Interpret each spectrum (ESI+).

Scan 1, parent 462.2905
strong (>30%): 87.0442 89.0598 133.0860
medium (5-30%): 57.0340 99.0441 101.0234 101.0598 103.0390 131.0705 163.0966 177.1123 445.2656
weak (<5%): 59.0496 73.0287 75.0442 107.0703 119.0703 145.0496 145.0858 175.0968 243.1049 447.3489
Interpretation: [M+NH4]+ of C19H40O11; a weak lead is OCCOCCOCCOCCOCCOCCOCCOCCOCCOCO or something close to it. Confidence 0.51. Retention time: 2.5 min.
Candidates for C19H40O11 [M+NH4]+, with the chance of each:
OCCOCCOCCOCCOCCOCCOCCOCCOCC(O)CO (in silico): 0.08
OCCOCCOCCOCCOCCOCCOCCOCCOCCOCO: 0.03
other: 0.89

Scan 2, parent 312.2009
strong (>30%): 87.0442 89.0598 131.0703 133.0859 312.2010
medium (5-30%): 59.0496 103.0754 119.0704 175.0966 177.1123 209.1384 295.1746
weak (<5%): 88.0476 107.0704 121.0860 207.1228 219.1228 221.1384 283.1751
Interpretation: Likely formula C13H26O7 ([M+NH4]+, ion C13H30NO7+). Confidence 0.80. Retention time: 2.5 min.
Candidates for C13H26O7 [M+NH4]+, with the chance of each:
COCCOCCOCCOCCOCCC(=O)OC: 0.29
OCCOCCOCCOCCOCCOCC1CO1: 0.04
COCCOCCOCCOCCOCCOCC=O: 0.04
other: 0.63

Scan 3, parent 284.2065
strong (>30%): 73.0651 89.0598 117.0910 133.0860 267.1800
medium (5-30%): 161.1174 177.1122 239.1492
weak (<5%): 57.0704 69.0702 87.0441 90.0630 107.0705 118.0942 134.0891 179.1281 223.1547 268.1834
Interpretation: Losses from the precursor: NH3 to 267.1800. Tentatively 3,6,9,12,15-Pentaoxaheptadecan-1-ol, CCOCCOCCOCCOCCOCCO (C12H26O6, [M+NH4]+). Confidence 0.62. Retention time: 2.5 min.
Candidates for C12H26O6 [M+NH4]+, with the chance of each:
3,6,9,12,15-Pentaoxaheptadecan-1-ol, CCOCCOCCOCCOCCOCCO: 0.62
other: 0.38

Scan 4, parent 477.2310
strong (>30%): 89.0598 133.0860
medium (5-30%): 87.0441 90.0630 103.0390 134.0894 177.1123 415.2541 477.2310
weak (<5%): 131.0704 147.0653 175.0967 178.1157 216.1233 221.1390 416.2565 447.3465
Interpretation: Tentative composition C21H34N4NaO7+. Another ion of the same compound would help confirm this. Confidence 0.79. Retention time: 2.6 min.

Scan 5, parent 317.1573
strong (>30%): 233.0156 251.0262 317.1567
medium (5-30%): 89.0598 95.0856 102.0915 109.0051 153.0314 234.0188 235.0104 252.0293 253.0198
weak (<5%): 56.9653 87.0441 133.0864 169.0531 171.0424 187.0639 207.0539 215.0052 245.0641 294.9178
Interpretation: Composition C13H26NaO7+; not identified further. Another ion of the same compound would help confirm this. Some main peaks are unassigned, so the spectrum may be mixed. Retention time: 2.5 min.

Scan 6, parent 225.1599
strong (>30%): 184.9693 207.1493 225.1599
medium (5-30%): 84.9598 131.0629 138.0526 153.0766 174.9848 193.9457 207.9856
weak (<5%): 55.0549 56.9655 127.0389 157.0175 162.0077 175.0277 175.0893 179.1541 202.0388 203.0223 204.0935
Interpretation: Losses from the precursor: H2O to 207.1493. Composition C12H21N2O2+; not identified further. This scan alone may not settle the call. Retention time: 2.6 min.

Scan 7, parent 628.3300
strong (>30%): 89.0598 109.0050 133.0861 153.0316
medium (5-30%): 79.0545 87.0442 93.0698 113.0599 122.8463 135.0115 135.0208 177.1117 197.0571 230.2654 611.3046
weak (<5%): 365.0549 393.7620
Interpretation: Likely formula C27H45N7O10 ([M+H]+, ion C27H46N7O10+). This scan alone may not settle the call. Confidence 0.85. Retention time: 2.6 min.

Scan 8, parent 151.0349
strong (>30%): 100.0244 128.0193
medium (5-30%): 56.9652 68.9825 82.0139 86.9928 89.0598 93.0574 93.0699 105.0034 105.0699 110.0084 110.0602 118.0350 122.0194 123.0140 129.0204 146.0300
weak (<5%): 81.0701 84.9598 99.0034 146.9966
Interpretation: Probably not a sample metabolite as such: magnesium adduct ion, MgC5H7N2O2+. Confidence 0.79. Retention time: 2.6 min.

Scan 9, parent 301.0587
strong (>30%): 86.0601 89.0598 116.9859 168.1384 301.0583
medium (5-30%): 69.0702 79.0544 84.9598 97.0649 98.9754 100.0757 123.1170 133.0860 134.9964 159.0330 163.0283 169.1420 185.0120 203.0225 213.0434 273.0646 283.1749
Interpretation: Likely metal adduct ion. This scan alone may not settle the call. Confidence 0.78. Retention time: 2.7 min.

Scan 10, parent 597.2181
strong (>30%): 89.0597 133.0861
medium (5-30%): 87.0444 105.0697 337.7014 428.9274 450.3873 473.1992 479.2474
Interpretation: Small ions: 105.0697 C8H9+, 89.0597 C4H9O2+, 87.0444 C4H7O2+. Retention time: 2.5 min.

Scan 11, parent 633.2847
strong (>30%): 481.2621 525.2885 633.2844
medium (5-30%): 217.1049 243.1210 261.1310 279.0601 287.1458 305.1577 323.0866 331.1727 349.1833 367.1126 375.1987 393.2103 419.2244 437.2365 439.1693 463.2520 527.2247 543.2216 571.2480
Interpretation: Tentative composition C27H42N6NaO10+. Another ion of the same compound would help confirm this. Confidence 0.83. Retention time: 2.6 min.

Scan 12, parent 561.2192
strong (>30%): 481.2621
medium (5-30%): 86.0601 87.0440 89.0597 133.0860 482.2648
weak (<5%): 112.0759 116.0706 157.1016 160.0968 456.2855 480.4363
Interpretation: Losses from the precursor: SO3 to 481.2621. Tentatively O=S(=O)(O)OCCOCCOCCOCCOCCOCCOCCOCCOCCOCCO (C20H42O14S, [M+Na]+). Another ion of the same compound would help confirm this. Confidence 0.55. Retention time: 2.6 min.

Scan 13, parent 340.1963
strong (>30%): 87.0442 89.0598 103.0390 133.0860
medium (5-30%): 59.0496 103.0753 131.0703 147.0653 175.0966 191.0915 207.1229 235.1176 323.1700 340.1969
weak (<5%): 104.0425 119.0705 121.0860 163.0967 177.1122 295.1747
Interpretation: Tentatively 1,4,7,10,13,16,19-heptaoxacyclohenicosan-2-one, O=C1COCCOCCOCCOCCOCCOCCO1 (C14H26O8, [M+NH4]+). Confidence 0.64. Retention time: 2.6 min.
Candidates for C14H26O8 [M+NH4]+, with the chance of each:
1,4,7,10,13,16,19-heptaoxacyclohenicosan-2-one, O=C1COCCOCCOCCOCCOCCOCCO1: 0.64
other: 0.36

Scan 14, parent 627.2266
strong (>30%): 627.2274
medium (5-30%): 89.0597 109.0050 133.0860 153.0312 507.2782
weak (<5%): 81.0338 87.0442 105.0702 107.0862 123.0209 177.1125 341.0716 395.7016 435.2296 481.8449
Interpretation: Tentative composition C24H44KO16+. Another ion of the same compound would help confirm this. Confidence 0.65. Retention time: 2.7 min.

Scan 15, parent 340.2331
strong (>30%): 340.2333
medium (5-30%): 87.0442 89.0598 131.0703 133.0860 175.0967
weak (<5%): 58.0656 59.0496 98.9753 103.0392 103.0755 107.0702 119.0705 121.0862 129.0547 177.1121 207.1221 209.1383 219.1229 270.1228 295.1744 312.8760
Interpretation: Losses from the precursor: C2H7N to 295.1744. Tentative composition C15H34NO7+. Another ion of the same compound would help confirm this. Confidence 0.80. Retention time: 2.5 min.

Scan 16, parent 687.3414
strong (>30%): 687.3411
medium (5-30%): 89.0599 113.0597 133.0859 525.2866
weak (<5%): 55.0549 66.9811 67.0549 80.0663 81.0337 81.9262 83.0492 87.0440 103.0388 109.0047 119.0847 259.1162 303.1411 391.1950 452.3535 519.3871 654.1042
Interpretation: Likely formula C28H56O17 ([M+Na]+, ion C28H56NaO17+). This scan alone may not settle the call. Confidence 0.73. Retention time: 2.7 min.
Candidates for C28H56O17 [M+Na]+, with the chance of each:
OCCOCCOCCOCCOCCOCCOCCOCCOCCOCCOCCOC1OC(CO)C(O)C(O)C1O (in silico): 0.13
other: 0.87

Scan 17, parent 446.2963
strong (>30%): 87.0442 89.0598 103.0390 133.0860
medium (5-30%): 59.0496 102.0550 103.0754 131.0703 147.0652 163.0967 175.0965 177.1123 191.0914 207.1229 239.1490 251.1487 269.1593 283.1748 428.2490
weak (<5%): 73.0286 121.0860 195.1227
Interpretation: Likely formula C19H40O10 ([M+NH4]+, ion C19H44NO10+). Confidence 0.81. Retention time: 2.6 min.
Candidates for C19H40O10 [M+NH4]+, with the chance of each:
nonaethylene glycol monomethyl ether, COCCOCCOCCOCCOCCOCCOCCOCCOCCO: 0.30
CC(O)COCCOCCOCCOCCOCCOCCOCCOCCO: 0.03
other: 0.67

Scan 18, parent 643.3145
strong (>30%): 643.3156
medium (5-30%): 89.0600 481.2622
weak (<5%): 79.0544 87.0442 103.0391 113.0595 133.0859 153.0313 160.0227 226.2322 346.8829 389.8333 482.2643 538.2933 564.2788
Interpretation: Losses from the precursor: C6H10O5 to 481.2622. Tentative composition C26H52NaO16+. This scan alone may not settle the call. Confidence 0.69. Retention time: 2.6 min.

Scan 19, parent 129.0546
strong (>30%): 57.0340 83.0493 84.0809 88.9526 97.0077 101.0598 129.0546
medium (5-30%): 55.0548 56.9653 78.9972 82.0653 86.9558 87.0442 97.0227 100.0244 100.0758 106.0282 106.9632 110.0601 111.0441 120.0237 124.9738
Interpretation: Losses from the precursor: H2O to 111.0441, CO to 101.0598, CH2O2 to 83.0493, C2H2O3 to 55.0548. Small ions: 111.0441 C6H7O2+, 101.0598 C5H9O2+, 83.0493 C5H7O+, 57.0340 C3H5O+, 55.0548 C4H7+. Retention time: 2.5 min.

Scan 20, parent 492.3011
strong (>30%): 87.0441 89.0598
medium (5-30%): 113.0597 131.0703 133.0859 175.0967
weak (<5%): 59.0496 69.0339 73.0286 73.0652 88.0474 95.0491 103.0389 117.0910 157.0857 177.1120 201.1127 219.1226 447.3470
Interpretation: [M+NH4]+ of C20H42O12; a weak lead is OCCOCCOCCOCCOCCOOCCOCCOCCOCCOCCO or something close to it. Confidence 0.52. Retention time: 2.6 min.
Candidates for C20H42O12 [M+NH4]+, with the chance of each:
OCCOCCOCCOCCOCCOOCCOCCOCCOCCOCCO: 0.20
other: 0.80

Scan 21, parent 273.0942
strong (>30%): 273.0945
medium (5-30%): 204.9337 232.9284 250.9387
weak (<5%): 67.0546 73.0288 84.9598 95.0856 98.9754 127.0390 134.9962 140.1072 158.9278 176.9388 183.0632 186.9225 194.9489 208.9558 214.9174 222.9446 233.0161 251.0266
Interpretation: Likely inorganic or metal-containing ion. Confidence 0.80. Retention time: 2.5 min.

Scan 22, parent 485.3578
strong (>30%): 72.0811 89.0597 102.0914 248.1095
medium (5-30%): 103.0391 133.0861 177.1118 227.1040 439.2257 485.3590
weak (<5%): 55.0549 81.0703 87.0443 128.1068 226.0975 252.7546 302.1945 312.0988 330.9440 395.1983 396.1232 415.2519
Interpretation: Tentative composition C26H49N2O6+. Confidence 0.58. Retention time: 2.6 min.

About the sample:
Species: Homo sapiens
Mass spectrometer: Q Exactive
Study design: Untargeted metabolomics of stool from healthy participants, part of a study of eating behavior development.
Extract: ethanol-water (9:1)
Material: stool
Method: C18 RP-UHPLC, Q Exactive, positive mode
Clinical group: healthy
Dataset: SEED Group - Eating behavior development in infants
Tags: Metabolomics
